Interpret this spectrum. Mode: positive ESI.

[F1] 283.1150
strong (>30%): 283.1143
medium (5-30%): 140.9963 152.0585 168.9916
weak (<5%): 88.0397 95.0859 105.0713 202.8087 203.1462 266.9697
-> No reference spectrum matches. No formula scored well. By mass alone: 95.0859 C7H11+, 88.0397 C3H6NO2+. Retention time: 2.6 min.

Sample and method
Source: Mus musculus
Mass spectrometer: Q-Exactive
Preparation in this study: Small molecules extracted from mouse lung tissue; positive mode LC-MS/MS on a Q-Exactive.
Sample metadata: method: positive mode LC-MS/MS, Q-Exactive; material: lung tissue; medium: high-fat diet; genotype: LDLR knockout
Study: Mouse Lung Tissue Extract
